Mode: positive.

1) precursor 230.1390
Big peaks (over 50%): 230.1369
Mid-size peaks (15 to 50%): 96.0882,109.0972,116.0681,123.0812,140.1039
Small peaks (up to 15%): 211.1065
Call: Ion formula probably C11H20NO4+. A better scan would help confirm this. Observed at 1.6 min.

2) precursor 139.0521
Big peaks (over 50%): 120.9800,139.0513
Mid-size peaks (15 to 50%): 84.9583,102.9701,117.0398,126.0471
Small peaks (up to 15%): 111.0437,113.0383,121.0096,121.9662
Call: Reads as inorganic or metal-containing ion. (p = 0.80). Observed at 1.8 min.

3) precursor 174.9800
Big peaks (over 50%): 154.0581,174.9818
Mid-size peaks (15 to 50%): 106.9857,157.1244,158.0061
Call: Reads as inorganic or metal-containing ion. A better scan would help confirm this. (p = 0.65). Observed at 1.6 min.

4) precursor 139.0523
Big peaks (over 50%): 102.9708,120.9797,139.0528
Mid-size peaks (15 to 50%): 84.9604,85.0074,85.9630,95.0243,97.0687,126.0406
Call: Reads as inorganic or metal-containing ion. (p = 0.80). Observed at 1.5 min.

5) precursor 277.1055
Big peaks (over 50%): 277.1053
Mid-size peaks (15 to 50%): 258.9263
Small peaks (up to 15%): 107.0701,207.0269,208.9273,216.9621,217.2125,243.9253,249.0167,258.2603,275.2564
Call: Ion formula probably C10H22KO6+. Another ion of the same compound would help confirm this. Observed at 1.5 min.

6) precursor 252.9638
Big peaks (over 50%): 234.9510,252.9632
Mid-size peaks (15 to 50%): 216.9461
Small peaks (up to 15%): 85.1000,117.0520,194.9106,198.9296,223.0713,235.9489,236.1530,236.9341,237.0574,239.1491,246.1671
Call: Reads as inorganic or metal-containing ion. A better scan would help confirm this. (p = 0.78). Observed at 1.7 min.

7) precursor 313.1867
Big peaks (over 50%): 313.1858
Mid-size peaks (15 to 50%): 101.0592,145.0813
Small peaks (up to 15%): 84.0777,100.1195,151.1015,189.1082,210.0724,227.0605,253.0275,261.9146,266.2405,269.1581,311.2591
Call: The ion is C13H29O8+. A better scan would help confirm this. Observed at 1.8 min.

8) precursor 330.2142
Big peaks (over 50%): 313.1870 [C13H29O8+]
Mid-size peaks (15 to 50%): 101.0605 [C5H9O2+]
Small peaks (up to 15%): 133.0905,149.0646,151.0968 [C6H15O4+],189.1183,195.1290,207.1220,211.0763,229.1088,276.9044,313.2308,314.1822 [C12H28NO8+],315.1985
Call: Ion formula probably C13H32NO8+. Another ion of the same compound would help confirm this. (p = 0.60). Observed at 1.8 min.

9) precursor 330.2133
Big peaks (over 50%): 313.1877 [C13H29O8+]
Mid-size peaks (15 to 50%): 261.1320,314.1964
Small peaks (up to 15%): 90.0612,133.0857 [C6H13O3+],156.0288,157.9309,174.0243 [C2H8NO8+],178.1136,215.0452,225.1169,239.1457,259.8972,276.9065
Call: Ion formula probably C13H32NO8+. Another ion of the same compound would help confirm this. (p = 0.59). Observed at 1.8 min.

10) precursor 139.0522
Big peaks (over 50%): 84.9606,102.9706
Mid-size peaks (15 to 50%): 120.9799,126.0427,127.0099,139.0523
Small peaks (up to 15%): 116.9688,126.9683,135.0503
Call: Reads as inorganic or metal-containing ion. (p = 0.80). Observed at 1.5 min.

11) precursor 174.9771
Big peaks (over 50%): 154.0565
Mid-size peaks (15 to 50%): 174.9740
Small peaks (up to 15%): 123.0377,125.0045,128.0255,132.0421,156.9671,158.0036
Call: Reads as inorganic or metal-containing ion. A better scan would help confirm this. (p = 0.71). Observed at 1.8 min.

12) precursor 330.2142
Big peaks (over 50%): 313.1855 [C13H29O8+]
Mid-size peaks (15 to 50%): 314.1899
Small peaks (up to 15%): 99.0423,101.0615 [C5H9O2+],107.0625,110.0747,120.0925,133.0871 [C6H13O3+],151.0972 [C6H15O4+],189.1149,301.0541,309.0831,312.9299,314.1290
Call: Ion formula probably C13H32NO8+. Another ion of the same compound would help confirm this. (p = 0.80). Observed at 1.9 min.

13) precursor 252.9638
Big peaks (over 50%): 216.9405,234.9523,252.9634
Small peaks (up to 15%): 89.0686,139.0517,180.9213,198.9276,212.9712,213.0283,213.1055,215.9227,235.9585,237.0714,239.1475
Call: Reads as inorganic or metal-containing ion. (p = 0.80). Observed at 1.6 min.

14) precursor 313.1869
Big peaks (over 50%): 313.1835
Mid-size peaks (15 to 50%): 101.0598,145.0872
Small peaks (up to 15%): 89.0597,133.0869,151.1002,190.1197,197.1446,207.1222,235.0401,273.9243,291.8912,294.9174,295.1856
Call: The ion is C13H29O8+. A better scan would help confirm this. Observed at 1.9 min.

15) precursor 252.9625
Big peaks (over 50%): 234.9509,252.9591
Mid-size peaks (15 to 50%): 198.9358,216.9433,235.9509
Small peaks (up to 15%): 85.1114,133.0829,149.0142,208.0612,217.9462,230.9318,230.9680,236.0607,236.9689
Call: Reads as inorganic or metal-containing ion. (p = 0.80). Observed at 1.6 min.

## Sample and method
Sample origin: Homo sapiens
Mass spectrometer: maXis
Extract: ethanol-water 1:1
Clinical group: healthy
Material: facial skin swab
Method: C18 reverse phase, ESI positive, maXis
Study: Shiseido skin samples
